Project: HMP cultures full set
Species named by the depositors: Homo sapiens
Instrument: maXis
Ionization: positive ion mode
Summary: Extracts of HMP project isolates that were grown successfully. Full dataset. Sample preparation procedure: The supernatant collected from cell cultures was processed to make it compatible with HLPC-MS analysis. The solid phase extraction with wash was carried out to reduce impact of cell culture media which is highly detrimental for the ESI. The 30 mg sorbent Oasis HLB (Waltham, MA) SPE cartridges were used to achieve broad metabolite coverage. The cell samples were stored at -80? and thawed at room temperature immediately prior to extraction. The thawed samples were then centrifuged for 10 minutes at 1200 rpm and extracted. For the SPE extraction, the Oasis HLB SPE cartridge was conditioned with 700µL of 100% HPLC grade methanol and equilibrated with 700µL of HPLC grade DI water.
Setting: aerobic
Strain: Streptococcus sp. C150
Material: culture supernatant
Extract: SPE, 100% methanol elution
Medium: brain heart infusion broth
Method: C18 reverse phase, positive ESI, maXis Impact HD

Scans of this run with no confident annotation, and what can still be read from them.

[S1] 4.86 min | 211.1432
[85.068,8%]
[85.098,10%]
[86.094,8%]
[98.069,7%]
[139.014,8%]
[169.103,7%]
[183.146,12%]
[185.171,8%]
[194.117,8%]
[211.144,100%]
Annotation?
Ion formula probably C11H19N2O2+.

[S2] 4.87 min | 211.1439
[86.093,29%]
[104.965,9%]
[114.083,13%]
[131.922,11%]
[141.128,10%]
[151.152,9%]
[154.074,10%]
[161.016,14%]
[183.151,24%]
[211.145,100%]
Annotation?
Ion C11H19N2O2+, likely [M+H]+ of C11H18N2O2; structure open.

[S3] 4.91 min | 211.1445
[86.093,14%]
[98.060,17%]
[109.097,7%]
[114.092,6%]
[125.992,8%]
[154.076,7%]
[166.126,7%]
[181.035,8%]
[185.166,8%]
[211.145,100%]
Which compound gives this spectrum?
Ion C11H19N2O2+, likely [M+H]+ of C11H18N2O2; structure open.

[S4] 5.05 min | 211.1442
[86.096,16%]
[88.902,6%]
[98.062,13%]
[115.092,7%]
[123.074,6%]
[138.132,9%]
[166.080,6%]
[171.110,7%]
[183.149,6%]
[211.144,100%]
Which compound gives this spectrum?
Ion C11H19N2O2+, likely [M+H]+ of C11H18N2O2; structure open.

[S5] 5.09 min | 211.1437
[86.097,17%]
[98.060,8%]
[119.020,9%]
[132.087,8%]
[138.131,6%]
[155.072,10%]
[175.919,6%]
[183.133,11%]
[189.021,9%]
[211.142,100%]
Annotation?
Ion C11H19N2O2+, likely [M+H]+ of C11H18N2O2; structure open.

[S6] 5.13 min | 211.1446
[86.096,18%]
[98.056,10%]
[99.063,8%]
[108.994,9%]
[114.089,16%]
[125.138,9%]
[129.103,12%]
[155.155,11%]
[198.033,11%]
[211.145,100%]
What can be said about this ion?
Ion C11H19N2O2+, likely [M+H]+ of C11H18N2O2; structure open.

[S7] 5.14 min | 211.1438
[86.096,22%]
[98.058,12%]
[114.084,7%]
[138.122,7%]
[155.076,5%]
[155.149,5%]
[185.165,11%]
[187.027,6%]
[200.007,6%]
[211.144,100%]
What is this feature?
Ion C11H19N2O2+, likely [M+H]+ of C11H18N2O2; structure open.

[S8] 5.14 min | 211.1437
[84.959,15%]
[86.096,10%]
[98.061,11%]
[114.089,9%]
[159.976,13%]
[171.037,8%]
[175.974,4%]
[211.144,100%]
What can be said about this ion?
Ion C11H19N2O2+, likely [M+H]+ of C11H18N2O2; structure open.

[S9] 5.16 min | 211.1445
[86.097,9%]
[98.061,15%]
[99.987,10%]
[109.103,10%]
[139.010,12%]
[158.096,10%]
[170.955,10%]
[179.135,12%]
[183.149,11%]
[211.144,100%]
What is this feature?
Ion C11H19N2O2+, likely [M+H]+ of C11H18N2O2; structure open.

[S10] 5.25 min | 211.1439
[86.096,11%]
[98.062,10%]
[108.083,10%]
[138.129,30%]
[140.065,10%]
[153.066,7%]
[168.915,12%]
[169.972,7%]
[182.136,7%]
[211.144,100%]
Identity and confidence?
Ion C11H19N2O2+, likely [M+H]+ of C11H18N2O2; structure open.

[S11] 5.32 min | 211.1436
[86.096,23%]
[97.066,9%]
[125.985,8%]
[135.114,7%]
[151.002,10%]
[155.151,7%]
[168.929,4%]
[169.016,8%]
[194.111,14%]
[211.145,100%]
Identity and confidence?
Ion C11H19N2O2+, likely [M+H]+ of C11H18N2O2; structure open.

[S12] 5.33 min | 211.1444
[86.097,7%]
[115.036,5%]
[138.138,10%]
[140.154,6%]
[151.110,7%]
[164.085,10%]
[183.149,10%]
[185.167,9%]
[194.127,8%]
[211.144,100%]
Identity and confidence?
Ion C11H19N2O2+, likely [M+H]+ of C11H18N2O2; structure open.

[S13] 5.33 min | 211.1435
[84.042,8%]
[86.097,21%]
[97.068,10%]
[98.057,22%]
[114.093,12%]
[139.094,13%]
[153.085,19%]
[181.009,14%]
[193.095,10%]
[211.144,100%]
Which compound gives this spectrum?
Ion formula probably C11H19N2O2+.

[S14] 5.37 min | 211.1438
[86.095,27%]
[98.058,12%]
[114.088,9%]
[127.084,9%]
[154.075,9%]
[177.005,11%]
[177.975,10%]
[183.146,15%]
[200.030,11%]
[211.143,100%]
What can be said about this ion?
Composition C11H19N2O2+; not identified further.

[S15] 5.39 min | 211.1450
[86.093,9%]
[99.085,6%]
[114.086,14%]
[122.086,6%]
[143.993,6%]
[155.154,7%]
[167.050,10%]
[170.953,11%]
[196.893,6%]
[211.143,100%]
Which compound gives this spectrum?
Ion formula probably C11H19N2O2+.

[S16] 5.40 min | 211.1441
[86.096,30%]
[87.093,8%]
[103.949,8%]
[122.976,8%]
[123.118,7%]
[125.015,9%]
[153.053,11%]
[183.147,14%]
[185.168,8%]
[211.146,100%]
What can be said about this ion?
Low-mass fragments fit 123.118 C9H15+, 86.096 C5H12N+.

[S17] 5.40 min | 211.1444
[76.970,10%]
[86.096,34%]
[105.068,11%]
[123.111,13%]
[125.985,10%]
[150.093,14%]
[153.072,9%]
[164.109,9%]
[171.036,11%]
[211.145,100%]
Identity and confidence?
Ion C11H19N2O2+, likely [M+H]+ of C11H18N2O2; structure open.

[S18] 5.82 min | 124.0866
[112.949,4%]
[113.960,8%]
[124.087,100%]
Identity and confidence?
Ion formula probably C6H10N3+. A better scan would help confirm this.

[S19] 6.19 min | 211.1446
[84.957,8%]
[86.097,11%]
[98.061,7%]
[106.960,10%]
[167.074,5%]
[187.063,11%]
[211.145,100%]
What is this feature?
Ion formula probably C11H19N2O2+.

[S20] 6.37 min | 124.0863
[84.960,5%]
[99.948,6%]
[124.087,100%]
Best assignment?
Ion formula probably C6H10N3+. A better scan would help confirm this.

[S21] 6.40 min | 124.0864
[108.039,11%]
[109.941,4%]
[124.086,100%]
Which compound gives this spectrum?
Composition C6H10N3+; not identified further. A better scan would help confirm this.

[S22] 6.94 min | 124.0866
[83.060,10%] "C4H7N2+ loss of C2H3N"
[102.945,6%]
[124.087,100%] "C6H10N3+ precursor"
Best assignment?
Composition C6H10N3+; not identified further. A better scan would help confirm this. Confidence 0.97.

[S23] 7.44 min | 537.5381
[140.995,3%]
[200.146,2%]
[254.248,5%] "C16H32NO+"
[281.294,26%] "C18H37N2+"
[282.279,100%] "C18H36NO+"
[283.280,5%]
[299.309,28%]
[300.310,5%]
[447.371,3%]
[537.532,20%] "C34H69N2O2+ precursor"
What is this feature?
[M+H]+ of C34H68N2O2; a weak lead is N-[2-(hexadecanoylamino)ethyl]hexadecanamide, CCCCCCCCCCCCCCCC(=O)NCCNC(=O)CCCCCCCCCCCCCCC or something close to it. Class: Fatty Acyls. A better scan would help confirm this. Confidence 0.62.
Ranked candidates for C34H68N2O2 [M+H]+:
- N-[2-(hexadecanoylamino)ethyl]hexadecanamide, CCCCCCCCCCCCCCCC(=O)NCCNC(=O)CCCCCCCCCCCCCCC, p=62%
- other, p=38%

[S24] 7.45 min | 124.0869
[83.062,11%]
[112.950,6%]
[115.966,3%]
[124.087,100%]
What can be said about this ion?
Composition C6H10N3+; not identified further. A better scan would help confirm this.

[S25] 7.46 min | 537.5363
[89.036,2%]
[95.085,2%]
[254.251,6%]
[281.294,25%] "C18H37N2+"
[282.280,100%] "C18H36NO+"
[283.284,11%]
[299.306,39%] "C18H39N2O+"
[300.312,12%]
[534.408,2%]
[537.541,15%]
Which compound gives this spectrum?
[M+H]+ of C34H68N2O2; a weak lead is N-[2-(hexadecanoylamino)ethyl]hexadecanamide, CCCCCCCCCCCCCCCC(=O)NCCNC(=O)CCCCCCCCCCCCCCC or something close to it. Class: Fatty Acyls. Confidence 0.67.
Ranked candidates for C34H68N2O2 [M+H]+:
- N-[2-(hexadecanoylamino)ethyl]hexadecanamide, CCCCCCCCCCCCCCCC(=O)NCCNC(=O)CCCCCCCCCCCCCCC, p=67%
- other, p=33%

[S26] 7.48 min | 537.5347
[158.974,2%]
[281.297,26%]
[282.280,100%] "C18H36NO+"
[283.287,11%]
[284.288,2%]
[299.235,2%]
[299.308,40%]
[300.306,9%]
[310.324,3%]
[537.533,28%] "C34H69N2O2+ precursor"
Annotation?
[M+H]+ of C34H68N2O2; a weak lead is N-[2-(hexadecanoylamino)ethyl]hexadecanamide, CCCCCCCCCCCCCCCC(=O)NCCNC(=O)CCCCCCCCCCCCCCC or something close to it. Class: Fatty Acyls. A better scan would help confirm this. Confidence 0.63.
Ranked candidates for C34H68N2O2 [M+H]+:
- N-[2-(hexadecanoylamino)ethyl]hexadecanamide, CCCCCCCCCCCCCCCC(=O)NCCNC(=O)CCCCCCCCCCCCCCC, p=63%
- other, p=37%

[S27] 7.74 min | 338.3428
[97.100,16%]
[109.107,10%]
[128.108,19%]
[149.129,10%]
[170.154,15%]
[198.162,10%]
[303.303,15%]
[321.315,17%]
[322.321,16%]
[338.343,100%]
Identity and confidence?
Ion formula probably C22H44NO+.

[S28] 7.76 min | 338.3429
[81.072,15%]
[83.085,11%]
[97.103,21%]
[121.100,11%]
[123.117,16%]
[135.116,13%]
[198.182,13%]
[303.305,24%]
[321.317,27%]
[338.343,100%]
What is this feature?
Composition C22H44NO+; not identified further.

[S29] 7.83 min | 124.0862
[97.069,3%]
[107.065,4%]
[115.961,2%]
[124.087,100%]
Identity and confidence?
Ion formula probably C6H10N3+.

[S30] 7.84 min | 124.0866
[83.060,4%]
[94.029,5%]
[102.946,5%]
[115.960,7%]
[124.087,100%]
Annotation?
Ion formula probably C6H10N3+.

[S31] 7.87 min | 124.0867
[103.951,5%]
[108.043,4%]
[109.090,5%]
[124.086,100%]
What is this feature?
Ion C6H10N3+, likely [M+H]+ of C6H9N3; structure open.

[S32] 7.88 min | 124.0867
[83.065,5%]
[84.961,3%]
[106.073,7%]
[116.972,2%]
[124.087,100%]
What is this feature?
Ion C6H10N3+, likely [M+H]+ of C6H9N3; structure open.

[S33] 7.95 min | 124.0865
[80.049,2%] "C5H6N+ loss of CH4N2"
[97.063,5%]
[102.950,6%]
[124.087,100%] "C6H10N3+ precursor"
Identity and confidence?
Ion C6H10N3+, likely [M+H]+ of C6H9N3; structure open. Confidence 0.91.
Ranked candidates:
- 2-ethyl-5-methyltriazin-2-ium, CC[n+]1ncc(C)cn1 as [M]+, p=10%
- benzene-1,2,4-triamine, Nc1ccc(N)c(N)c1 as [M+H]+, p=6%
- other, p=84%

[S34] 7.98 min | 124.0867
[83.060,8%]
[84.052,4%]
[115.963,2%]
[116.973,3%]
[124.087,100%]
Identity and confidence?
Composition C6H10N3+; not identified further. A better scan would help confirm this.
